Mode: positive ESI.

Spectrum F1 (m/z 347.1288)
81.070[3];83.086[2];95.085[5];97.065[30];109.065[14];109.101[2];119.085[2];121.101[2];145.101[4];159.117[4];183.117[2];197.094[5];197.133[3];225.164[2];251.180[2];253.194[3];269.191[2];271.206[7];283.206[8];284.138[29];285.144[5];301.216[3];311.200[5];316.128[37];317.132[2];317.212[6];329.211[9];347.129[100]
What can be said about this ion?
Fragments with one fitting formula: 159.117 C12H15+, 145.101 C11H13+, 121.101 C9H13+, 119.085 C9H11+, 97.065 C6H9O+, 95.085 C7H11+, 83.086 C6H11+, 81.070 C6H9+. Retention 4.1 min.

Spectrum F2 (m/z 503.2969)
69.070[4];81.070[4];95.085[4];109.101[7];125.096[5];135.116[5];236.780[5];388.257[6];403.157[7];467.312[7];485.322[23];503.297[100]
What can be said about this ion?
Tentative composition C27H44NaO7+. A better scan would help confirm this. Retention 4.1 min.

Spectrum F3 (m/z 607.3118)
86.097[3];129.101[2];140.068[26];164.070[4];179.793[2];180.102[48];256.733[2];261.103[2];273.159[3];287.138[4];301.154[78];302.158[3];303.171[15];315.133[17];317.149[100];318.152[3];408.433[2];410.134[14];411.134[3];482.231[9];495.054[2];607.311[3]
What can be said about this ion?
Likely formula C33H42N4O7 ([M+H]+, ion C33H43N4O7+). Estimated probability 0.72. Retention 4.1 min.
Fragment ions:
- m/z 180.102 C10H14NO2+
- m/z 287.138 C16H19N2O3+
- m/z 301.154 C17H21N2O3+
- m/z 303.171 C17H23N2O3+
- m/z 315.133 C17H19N2O4+
- m/z 317.149 C17H21N2O4+
- m/z 410.134 C21H20N3O6+
- m/z 607.311 precursor

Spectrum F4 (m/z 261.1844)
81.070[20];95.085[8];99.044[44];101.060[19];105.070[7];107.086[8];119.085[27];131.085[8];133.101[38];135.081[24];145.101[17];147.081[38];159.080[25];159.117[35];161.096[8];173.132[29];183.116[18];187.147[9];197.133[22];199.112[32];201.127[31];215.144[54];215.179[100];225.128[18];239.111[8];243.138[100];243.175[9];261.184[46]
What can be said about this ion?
Likely formula C17H24O2 ([M+H]+, ion C17H25O2+). Estimated probability 0.89. Retention 4.1 min.
Fragment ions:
- m/z 81.070 C6H9+
- m/z 95.085 C7H11+
- m/z 99.044 C5H7O2+
- m/z 101.060 C5H9O2+
- m/z 105.070 C8H9+
- m/z 107.086 C8H11+
- m/z 119.085 C9H11+
- m/z 131.085 C10H11+
- m/z 133.101 C10H13+
- m/z 135.081 C9H11O+
- m/z 145.101 C11H13+
- m/z 147.081 C10H11O+
- m/z 159.080 C11H11O+
- m/z 159.117 C12H15+
- m/z 161.096 C11H13O+
- m/z 173.132 C13H17+
- m/z 183.116 C14H15+
- m/z 187.147 C14H19+
- m/z 197.133 C15H17+
- m/z 199.112 C14H15O+
- m/z 201.127 C14H17O+
- m/z 215.144 C15H19O+
- m/z 215.179 C16H23+
- m/z 243.175 C17H23O+
- m/z 261.184 precursor

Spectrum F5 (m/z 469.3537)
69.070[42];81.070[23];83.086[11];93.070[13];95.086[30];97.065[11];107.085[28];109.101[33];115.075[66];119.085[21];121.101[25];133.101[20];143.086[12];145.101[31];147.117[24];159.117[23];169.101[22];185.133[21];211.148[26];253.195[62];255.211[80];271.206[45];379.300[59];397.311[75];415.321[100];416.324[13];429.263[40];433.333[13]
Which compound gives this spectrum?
Likely formula C27H48O6 ([M+H]+, ion C27H49O6+). Class: Steroids and steroid derivatives. A better scan would help confirm this. Estimated probability 0.82. Retention 4.2 min.
Fragment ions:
- m/z 69.070 C5H9+
- m/z 81.070 C6H9+
- m/z 83.086 C6H11+
- m/z 93.070 C7H9+
- m/z 95.086 C7H11+
- m/z 97.065 C6H9O+
- m/z 107.085 C8H11+
- m/z 109.101 C8H13+
- m/z 115.075 C6H11O2+
- m/z 119.085 C9H11+
- m/z 121.101 C9H13+
- m/z 133.101 C10H13+
- m/z 143.086 C11H11+
- m/z 145.101 C11H13+
- m/z 147.117 C11H15+
- m/z 159.117 C12H15+
- m/z 169.101 C13H13+
- m/z 185.133 C14H17+
- m/z 211.148 C16H19+
- m/z 253.195 C19H25+
- m/z 255.211 C19H27+
- m/z 379.300 C27H39O+
- m/z 397.311 C27H41O2+
- m/z 415.321 C27H43O3+
- m/z 433.333 C27H45O4+

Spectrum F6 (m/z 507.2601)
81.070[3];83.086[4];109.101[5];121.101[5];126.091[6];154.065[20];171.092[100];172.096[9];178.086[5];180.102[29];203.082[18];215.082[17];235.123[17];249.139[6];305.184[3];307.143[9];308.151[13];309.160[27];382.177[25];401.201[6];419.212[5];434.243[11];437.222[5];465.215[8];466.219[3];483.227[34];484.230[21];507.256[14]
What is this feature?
Tentative composition C28H35N4O5+. Estimated probability 0.54. Retention 4.0 min.
Fragment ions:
- m/z 83.086 C6H11+
- m/z 109.101 C8H13+
- m/z 121.101 C9H13+
- m/z 126.091 C7H12NO+
- m/z 154.065 C11H8N+
- m/z 171.092 C11H11N2+
- m/z 178.086 C10H12NO2+
- m/z 180.102 C10H14NO2+
- m/z 203.082 C11H11N2O2+
- m/z 215.082 C12H11N2O2+
- m/z 235.123 C16H15N2+
- m/z 249.139 C17H17N2+
- m/z 307.143 C19H19N2O2+
- m/z 308.151 C19H20N2O2+•
- m/z 309.160 C19H21N2O2+
- m/z 382.177 C21H24N3O4+
- m/z 434.243 C26H32N3O3+
- m/z 465.215 C25H29N4O5+
- m/z 507.256 precursor

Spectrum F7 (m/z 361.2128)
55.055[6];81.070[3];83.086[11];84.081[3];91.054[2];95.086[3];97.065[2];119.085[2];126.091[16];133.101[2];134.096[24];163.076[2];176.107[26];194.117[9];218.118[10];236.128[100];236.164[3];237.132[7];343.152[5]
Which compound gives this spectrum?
Tentative composition C20H29N2O4+. A better scan would help confirm this. Estimated probability 0.76. Retention 4.1 min.
Fragment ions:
- m/z 55.055 C4H7+
- m/z 83.086 C6H11+
- m/z 126.091 C7H12NO+
- m/z 134.096 C9H12N+
- m/z 176.107 C11H14NO+
- m/z 194.117 C11H16NO2+
- m/z 218.118 C13H16NO2+
- m/z 236.128 C13H18NO3+

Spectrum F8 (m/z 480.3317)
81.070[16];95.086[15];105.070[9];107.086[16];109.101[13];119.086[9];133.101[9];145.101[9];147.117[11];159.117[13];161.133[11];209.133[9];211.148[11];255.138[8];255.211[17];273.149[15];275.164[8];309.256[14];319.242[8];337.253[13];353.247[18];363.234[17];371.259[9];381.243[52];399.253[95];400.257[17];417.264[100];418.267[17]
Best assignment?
Likely formula C27H42O6 ([M+NH4]+, ion C27H46NO6+). Estimated probability 0.82. Retention 4.2 min.
Fragment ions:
- m/z 81.070 C6H9+
- m/z 95.086 C7H11+
- m/z 105.070 C8H9+
- m/z 107.086 C8H11+
- m/z 109.101 C8H13+
- m/z 119.086 C9H11+
- m/z 133.101 C10H13+
- m/z 145.101 C11H13+
- m/z 147.117 C11H15+
- m/z 159.117 C12H15+
- m/z 161.133 C12H17+
- m/z 209.133 C16H17+
- m/z 211.148 C16H19+
- m/z 255.138 C17H19O2+
- m/z 255.211 C19H27+
- m/z 275.164 C17H23O3+
- m/z 319.242 C24H31+
- m/z 337.253 C24H33O+
- m/z 353.247 C24H33O2+
- m/z 371.259 C24H35O3+
- m/z 381.243 C25H33O3+
- m/z 399.253 C25H35O4+
- m/z 417.264 C25H37O5+

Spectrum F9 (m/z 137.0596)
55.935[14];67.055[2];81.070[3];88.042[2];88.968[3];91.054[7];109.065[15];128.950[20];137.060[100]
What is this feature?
The ion is C8H9O2+. Retention 4.1 min.

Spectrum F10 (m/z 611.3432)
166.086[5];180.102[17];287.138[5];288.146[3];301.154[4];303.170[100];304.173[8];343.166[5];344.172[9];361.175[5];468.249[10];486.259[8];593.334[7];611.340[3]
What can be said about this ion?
Likely formula C33H46N4O7 ([M+H]+, ion C33H47N4O7+). Estimated probability 0.88. Retention 4.1 min.
Fragment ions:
- m/z 166.086 C9H12NO2+
- m/z 180.102 C10H14NO2+
- m/z 287.138 C16H19N2O3+
- m/z 303.170 C17H23N2O3+
- m/z 343.166 C19H23N2O4+
- m/z 344.172 C16H26NO7+
- m/z 361.175 C19H25N2O5+
- m/z 468.249 C26H34N3O5+
- m/z 486.259 C26H36N3O6+
- m/z 593.334 C33H45N4O6+
- m/z 611.340 precursor

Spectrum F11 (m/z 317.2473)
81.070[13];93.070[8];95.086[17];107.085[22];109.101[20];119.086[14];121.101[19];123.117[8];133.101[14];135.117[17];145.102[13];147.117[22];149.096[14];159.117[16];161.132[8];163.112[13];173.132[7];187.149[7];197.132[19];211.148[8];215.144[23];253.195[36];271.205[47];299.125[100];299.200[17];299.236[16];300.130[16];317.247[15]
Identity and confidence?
The ion is C21H33O2+. Estimated probability 1.00. Retention 4.1 min.
Fragment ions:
- m/z 81.070 C6H9+
- m/z 93.070 C7H9+
- m/z 95.086 C7H11+
- m/z 107.085 C8H11+
- m/z 109.101 C8H13+
- m/z 119.086 C9H11+
- m/z 121.101 C9H13+
- m/z 123.117 C9H15+
- m/z 133.101 C10H13+
- m/z 135.117 C10H15+
- m/z 145.102 C11H13+
- m/z 147.117 C11H15+
- m/z 149.096 C10H13O+
- m/z 159.117 C12H15+
- m/z 161.132 C12H17+
- m/z 163.112 C11H15O+
- m/z 173.132 C13H17+
- m/z 187.149 C14H19+
- m/z 215.144 C15H19O+
- m/z 253.195 C19H25+
- m/z 271.205 C19H27O+
- m/z 299.236 C21H31O+
- m/z 317.247 precursor

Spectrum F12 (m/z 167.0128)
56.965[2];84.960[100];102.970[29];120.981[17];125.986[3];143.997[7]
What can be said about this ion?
Reads as inorganic or metal-containing ion. Estimated probability 0.80. Retention 4.2 min.

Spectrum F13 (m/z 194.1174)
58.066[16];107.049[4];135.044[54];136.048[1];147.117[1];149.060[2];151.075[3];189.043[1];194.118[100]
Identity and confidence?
Tentatively (4-carboxyphenyl)methyl-trimethylazanium, C[N+](C)(C)Cc1ccc(C(=O)O)cc1 (C11H16NO2, [M]+). Estimated probability 0.57. Retention 4.3 min.
Possible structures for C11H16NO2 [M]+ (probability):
- 0.57 (4-carboxyphenyl)methyl-trimethylazanium, C[N+](C)(C)Cc1ccc(C(=O)O)cc1
- 0.06 (3-carboxyphenyl)methyl-trimethylazanium, C[N+](C)(C)Cc1cccc(C(=O)O)c1
- 0.37 other
Fragment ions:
- m/z 58.066 C3H8N+
- m/z 107.049 C7H7O+
- m/z 135.044 C8H7O2+
- m/z 151.075 C9H11O2+
- m/z 194.118 precursor

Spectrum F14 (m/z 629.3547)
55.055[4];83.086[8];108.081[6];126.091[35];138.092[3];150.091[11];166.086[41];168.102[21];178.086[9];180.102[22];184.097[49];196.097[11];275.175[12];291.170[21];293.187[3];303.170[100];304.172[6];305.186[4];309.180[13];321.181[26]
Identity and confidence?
Tentative composition C33H49N4O8+. Estimated probability 0.59. Retention 4.1 min.
Fragment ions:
- m/z 55.055 C4H7+
- m/z 83.086 C6H11+
- m/z 108.081 C7H10N+
- m/z 126.091 C7H12NO+
- m/z 150.091 C9H12NO+
- m/z 166.086 C9H12NO2+
- m/z 168.102 C9H14NO2+
- m/z 178.086 C10H12NO2+
- m/z 180.102 C10H14NO2+
- m/z 184.097 C9H14NO3+
- m/z 196.097 C10H14NO3+
- m/z 275.175 C16H23N2O2+
- m/z 291.170 C16H23N2O3+
- m/z 303.170 C17H23N2O3+
- m/z 309.180 C16H25N2O4+
- m/z 321.181 C17H25N2O4+

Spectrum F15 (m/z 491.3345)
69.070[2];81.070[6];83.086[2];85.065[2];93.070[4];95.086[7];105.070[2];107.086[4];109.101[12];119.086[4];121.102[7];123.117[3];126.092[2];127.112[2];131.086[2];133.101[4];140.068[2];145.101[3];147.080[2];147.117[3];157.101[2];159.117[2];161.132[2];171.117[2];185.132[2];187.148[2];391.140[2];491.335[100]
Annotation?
Tentative composition C27H48NaO6+. Estimated probability 0.50. Retention 4.2 min.
Fragment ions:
- m/z 69.070 C5H9+
- m/z 81.070 C6H9+
- m/z 83.086 C6H11+
- m/z 85.065 C5H9O+
- m/z 93.070 C7H9+
- m/z 95.086 C7H11+
- m/z 105.070 C8H9+
- m/z 107.086 C8H11+
- m/z 109.101 C8H13+
- m/z 119.086 C9H11+
- m/z 121.102 C9H13+
- m/z 123.117 C9H15+
- m/z 127.112 C8H15O+
- m/z 131.086 C10H11+
- m/z 133.101 C10H13+
- m/z 145.101 C11H13+
- m/z 147.080 C10H11O+
- m/z 147.117 C11H15+
- m/z 157.101 C12H13+
- m/z 159.117 C12H15+
- m/z 161.132 C12H17+
- m/z 171.117 C13H15+
- m/z 185.132 C14H17+
- m/z 187.148 C14H19+
- m/z 491.335 precursor

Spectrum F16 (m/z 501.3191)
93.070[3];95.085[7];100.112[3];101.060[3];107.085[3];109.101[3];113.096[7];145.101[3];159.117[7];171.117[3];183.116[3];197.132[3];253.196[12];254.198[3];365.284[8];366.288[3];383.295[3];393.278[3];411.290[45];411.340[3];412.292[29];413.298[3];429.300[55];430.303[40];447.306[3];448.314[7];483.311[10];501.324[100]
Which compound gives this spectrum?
Losses from the precursor: H2O to 483.311. Fragments with one fitting formula: 159.117 C12H15+, 109.101 C8H13+, 100.112 C6H14N+, 95.085 C7H11+. Retention 4.1 min.

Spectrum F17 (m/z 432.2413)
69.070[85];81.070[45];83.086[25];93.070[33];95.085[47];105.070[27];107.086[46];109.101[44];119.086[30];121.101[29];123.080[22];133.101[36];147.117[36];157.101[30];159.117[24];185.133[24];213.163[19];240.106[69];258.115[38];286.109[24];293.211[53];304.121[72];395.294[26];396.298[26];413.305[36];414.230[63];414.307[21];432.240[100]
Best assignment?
Tentative composition C21H38NO6S+. Estimated probability 0.50. Retention 4.1 min.
Fragment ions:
- m/z 69.070 C5H9+
- m/z 81.070 C6H9+
- m/z 83.086 C6H11+
- m/z 93.070 C7H9+
- m/z 95.085 C7H11+
- m/z 105.070 C8H9+
- m/z 107.086 C8H11+
- m/z 109.101 C8H13+
- m/z 119.086 C9H11+
- m/z 121.101 C9H13+
- m/z 123.080 C8H11O+
- m/z 133.101 C10H13+
- m/z 147.117 C11H15+
- m/z 157.101 C12H13+
- m/z 159.117 C12H15+
- m/z 185.133 C14H17+
- m/z 213.163 C16H21+
- m/z 240.106 C12H18NO2S+
- m/z 258.115 C12H20NO3S+
- m/z 286.109 C13H20NO4S+
- m/z 293.211 C18H29O3+
- m/z 304.121 C13H22NO5S+
- m/z 414.230 C21H36NO5S+
- m/z 432.240 precursor

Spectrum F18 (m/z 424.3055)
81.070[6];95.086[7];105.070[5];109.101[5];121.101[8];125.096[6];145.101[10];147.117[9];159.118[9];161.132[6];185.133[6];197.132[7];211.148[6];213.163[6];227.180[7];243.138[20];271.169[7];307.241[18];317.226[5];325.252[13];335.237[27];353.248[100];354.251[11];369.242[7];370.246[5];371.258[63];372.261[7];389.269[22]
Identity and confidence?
Likely CC(CCC(=O)O)C1CCC2C3C(=O)C(O)C4CC(O)CCC4(C)C3CCC12C or a close isomer (C24H38O5, [M+NH4]+). Estimated probability 0.72. Retention 4.2 min.
Possible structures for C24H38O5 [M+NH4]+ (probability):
- 0.14 CC(CCC(=O)O)C1CCC2C3C(=O)C(O)C4CC(O)CCC4(C)C3CCC12C
- 0.86 other
Fragment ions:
- m/z 81.070 C6H9+
- m/z 95.086 C7H11+
- m/z 105.070 C8H9+
- m/z 109.101 C8H13+
- m/z 121.101 C9H13+
- m/z 125.096 C8H13O+
- m/z 145.101 C11H13+
- m/z 147.117 C11H15+
- m/z 159.118 C12H15+
- m/z 161.132 C12H17+
- m/z 185.133 C14H17+
- m/z 197.132 C15H17+
- m/z 211.148 C16H19+
- m/z 213.163 C16H21+
- m/z 227.180 C17H23+
- m/z 307.241 C23H31+
- m/z 325.252 C23H33O+
- m/z 335.237 C24H31O+
- m/z 353.248 C24H33O2+
- m/z 371.258 C24H35O3+
- m/z 389.269 C24H37O4+

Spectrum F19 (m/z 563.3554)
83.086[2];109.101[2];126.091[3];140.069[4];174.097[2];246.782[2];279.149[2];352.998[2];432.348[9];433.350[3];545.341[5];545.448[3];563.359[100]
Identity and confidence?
Tentative composition C30H52NaO8+. A better scan would help confirm this. Retention 4.1 min.

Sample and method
Organism or sample type: Rattus norvegicus
Instrument: maXis
Material: feces
Method: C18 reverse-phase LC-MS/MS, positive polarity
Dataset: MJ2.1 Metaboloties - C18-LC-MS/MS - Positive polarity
